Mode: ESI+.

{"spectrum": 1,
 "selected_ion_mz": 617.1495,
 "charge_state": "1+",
 "msms": [[617.148, 999, "precursor"], [585.465, 14], [471.091, 21, "C21H20NaO11+ (loss of C6H10O4)"], [403.918, 14], [353.032, 21], [331.100, 316], [331.063, 92, "C20H11O5+"], [313.072, 33, "C17H13O6+"], [309.037, 74], [308.029, 28], [295.060, 124, "C15H12NaO5+"], [269.080, 16, "C14H14NaO4+"], [239.051, 19], [115.039, 37, "C5H7O3+"]]}
Call: Likely kaempferol-3-O-rutinoside, CC1OC(OCC2OC(Oc3c(-c4ccc(O)cc4)oc4cc(O)cc(O)c4c3=O)C(O)C(O)C2O)C(O)C(O)C1O or a close isomer (C27H30O15, [M+Na]+). Class: Flavonoids. RT 4.6 min.
Ranked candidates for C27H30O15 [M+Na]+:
- kaempferol-3-O-rutinoside, CC1OC(OCC2OC(Oc3c(-c4ccc(O)cc4)oc4cc(O)cc(O)c4c3=O)C(O)C(O)C2O)C(O)C(O)C1O: 0.84
- something else: 0.16

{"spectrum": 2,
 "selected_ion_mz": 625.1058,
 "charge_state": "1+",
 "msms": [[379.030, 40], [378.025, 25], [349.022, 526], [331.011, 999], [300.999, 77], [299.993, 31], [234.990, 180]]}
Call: Candidate ion formulas, none certain: C18H31N2O18P2+ 0.11. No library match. RT 2.3 min.

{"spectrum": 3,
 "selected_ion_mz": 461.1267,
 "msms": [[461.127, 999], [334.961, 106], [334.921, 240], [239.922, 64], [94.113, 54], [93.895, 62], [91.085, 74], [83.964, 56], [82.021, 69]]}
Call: Composition C17H26NaO13+; not identified further. This ion alone may not settle the call. RT 2.3 min.

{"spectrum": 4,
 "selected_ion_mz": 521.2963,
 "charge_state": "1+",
 "msms": [[309.118, 45, "C12H21O9+"], [255.086, 24], [213.185, 383, "C13H25O2+"], [195.174, 219, "C13H23O+"], [177.164, 999, "C13H21+"], [147.065, 167, "C6H11O4+"], [145.050, 44, "C6H9O4+"], [129.055, 297, "C6H9O3+"], [127.039, 47, "C6H7O3+"], [121.101, 87, "C9H13+"], [111.044, 42, "C6H7O2+"], [107.086, 38], [99.081, 54, "C6H11O+"], [97.029, 21], [95.086, 37], [85.029, 400, "C4H5O2+"], [83.050, 45, "C5H7O+"], [81.070, 28], [75.045, 68, "C3H7O2+"], [71.050, 93, "C4H7O+"]]}
Call: Ion C25H45O11+, likely [M+H]+ of C25H44O11; structure open. RT 4.4 min.

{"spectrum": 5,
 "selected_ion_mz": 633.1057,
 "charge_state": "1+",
 "msms": [[633.106, 124, "precursor"], [331.064, 999, "C11H16NaO10+"], [325.032, 246, "C15H10NaO7+"], [313.053, 280], [295.043, 30], [269.063, 30], [251.052, 27], [239.053, 163, "C9H12NaO6+"], [181.011, 38], [163.000, 50, "C6H4NaO4+"], [137.021, 24]]}
Call: Tentatively O=C(O)C1OC(Oc2c(-c3ccc(O)c(O)c3)oc3cc(O)cc(O)c3c2=O)C(OC2OCC(O)C(O)C2O)C(O)C1O or a related isomer (C26H26O17, [M+Na]+). Class: Flavonoids. RT 4.3 min.
Ranked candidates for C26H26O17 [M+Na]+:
- O=C(O)C1OC(Oc2c(-c3ccc(O)c(O)c3)oc3cc(O)cc(O)c3c2=O)C(OC2OCC(O)(CO)C2O)C(O)C1O: 0.13
- O=C(O)C1OC(Oc2c(-c3ccc(O)c(O)c3)oc3cc(O)cc(O)c3c2=O)C(OC2OCC(O)C(O)C2O)C(O)C1O: 0.10
- something else: 0.77

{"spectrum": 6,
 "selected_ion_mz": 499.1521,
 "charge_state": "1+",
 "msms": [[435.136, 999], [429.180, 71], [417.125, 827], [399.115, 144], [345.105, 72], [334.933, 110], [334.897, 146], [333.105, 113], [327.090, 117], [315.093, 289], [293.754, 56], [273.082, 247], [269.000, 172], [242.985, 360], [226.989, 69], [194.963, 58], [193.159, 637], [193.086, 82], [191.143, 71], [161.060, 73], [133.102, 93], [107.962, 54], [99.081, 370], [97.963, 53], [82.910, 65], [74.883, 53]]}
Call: Fragments with one fitting formula: 133.102 C10H13+, 99.081 C6H11O+. No confident formula. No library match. RT 4.0 min.

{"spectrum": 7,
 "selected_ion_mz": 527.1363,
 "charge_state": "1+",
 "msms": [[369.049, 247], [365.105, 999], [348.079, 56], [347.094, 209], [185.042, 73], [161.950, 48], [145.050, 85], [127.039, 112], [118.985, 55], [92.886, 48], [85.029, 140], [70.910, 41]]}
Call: Composition C21H28NaO14+; not identified further. A better scan would help confirm this. RT 1.9 min.

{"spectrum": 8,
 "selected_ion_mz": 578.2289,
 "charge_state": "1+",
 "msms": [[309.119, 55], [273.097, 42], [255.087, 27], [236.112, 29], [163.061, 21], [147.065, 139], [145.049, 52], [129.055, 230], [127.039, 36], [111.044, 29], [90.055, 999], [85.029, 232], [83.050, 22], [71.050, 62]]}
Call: Candidate ion formulas, none certain: C21H40NO17+ 0.77. Assuming C21H40NO17+: assigned ions: 309.119 C12H21O9+, 273.097 C12H17O7+, 147.065 C6H11O4+, 145.049 C6H9O4+, 129.055 C6H9O3+, 90.055 C3H8NO2+, 85.029 C4H5O2+, 71.050 C4H7O+. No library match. RT 1.8 min.

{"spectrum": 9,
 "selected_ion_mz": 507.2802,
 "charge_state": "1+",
 "msms": [[315.122, 51], [259.080, 28], [213.185, 405, "C13H25O2+"], [195.175, 236, "C13H23O+"], [177.164, 999, "C13H21+"], [163.060, 31], [145.049, 72, "C6H9O4+"], [137.060, 21], [135.117, 25], [133.050, 81, "C5H9O4+"], [127.039, 48, "C6H7O3+"], [125.096, 27], [121.101, 117, "C9H13+"], [115.039, 40, "C5H7O3+"], [111.081, 30], [107.086, 43, "C8H11+"], [99.081, 55, "C6H11O+"], [97.029, 98, "C5H5O2+"], [95.086, 52, "C7H11+"], [85.029, 126, "C4H5O2+"], [73.029, 39], [69.034, 31]]}
Call: Ion C24H43O11+, likely [M+H]+ of C24H42O11; structure open. RT 4.4 min.

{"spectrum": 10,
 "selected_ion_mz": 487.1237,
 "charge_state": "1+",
 "msms": [[487.119, 131], [395.687, 62], [333.049, 68, "C12H13O11+ (loss of C12H10)"], [325.091, 121], [186.169, 54], [163.039, 999, "C9H7O3+"], [145.049, 82, "C6H9O4+"], [127.040, 145, "C6H7O3+"], [115.039, 94, "C5H7O3+"], [100.083, 46], [97.029, 54, "C5H5O2+"], [87.910, 48], [85.029, 128, "C4H5O2+"], [83.004, 48]]}
Call: Tentative composition C24H23O11+. RT 1.9 min.

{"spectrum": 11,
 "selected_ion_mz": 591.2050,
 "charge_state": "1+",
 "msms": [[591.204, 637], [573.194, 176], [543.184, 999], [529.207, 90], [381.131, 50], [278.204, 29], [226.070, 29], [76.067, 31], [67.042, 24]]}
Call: Candidate ion formulas, none certain: C24H35N2O15+ 0.20. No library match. RT 4.7 min.

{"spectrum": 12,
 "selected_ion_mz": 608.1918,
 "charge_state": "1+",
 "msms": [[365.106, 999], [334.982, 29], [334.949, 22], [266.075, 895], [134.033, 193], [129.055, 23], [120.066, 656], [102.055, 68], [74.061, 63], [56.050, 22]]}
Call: Fragments with one fitting formula: 120.066 C4H10NO3+, 102.055 C4H8NO2+, 74.061 C3H8NO+. No confident formula. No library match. RT 1.8 min.

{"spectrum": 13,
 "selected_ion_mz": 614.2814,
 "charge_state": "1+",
 "msms": [[407.172, 113, "C21H27O8+"], [357.134, 49], [334.943, 27], [334.903, 30], [334.855, 51], [334.820, 64], [334.785, 34], [298.090, 27], [211.097, 999, "C11H15O4+"], [205.084, 48], [193.086, 102, "C11H13O3+"], [167.070, 34], [111.056, 27]]}
Call: Tentative composition C29H44NO13+. RT 4.6 min.

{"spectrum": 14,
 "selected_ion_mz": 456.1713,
 "msms": [[307.995, 26], [277.092, 116, "C11H17O8+ (loss of C6H13NO5)"], [217.964, 163], [163.060, 35], [145.050, 51, "C6H9O4+"], [115.039, 999, "C5H7O3+"], [97.029, 65, "C5H5O2+"], [85.029, 32], [69.034, 23]]}
Call: Ion C17H30NO13+, likely [M+NH4]+ of C17H26O13; structure open. RT 2.3 min.

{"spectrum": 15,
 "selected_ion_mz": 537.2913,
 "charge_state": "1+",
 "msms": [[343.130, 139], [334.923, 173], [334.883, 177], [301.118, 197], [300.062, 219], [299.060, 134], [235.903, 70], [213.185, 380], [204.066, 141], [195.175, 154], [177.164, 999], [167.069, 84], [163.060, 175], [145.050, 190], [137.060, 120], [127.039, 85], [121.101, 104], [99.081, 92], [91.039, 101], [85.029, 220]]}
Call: Fragments with one fitting formula: 121.101 C9H13+, 99.081 C6H11O+, 91.039 C3H7O3+, 85.029 C4H5O2+. No confident formula. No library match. RT 4.1 min.

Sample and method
Source: Anemone tomentosa
Mass spectrometer: Orbitrap Fusion
Study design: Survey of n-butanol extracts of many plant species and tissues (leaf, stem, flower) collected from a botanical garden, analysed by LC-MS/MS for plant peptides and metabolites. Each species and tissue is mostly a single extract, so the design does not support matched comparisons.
Setting: botanical garden, adult live plants
Material: leaf
Data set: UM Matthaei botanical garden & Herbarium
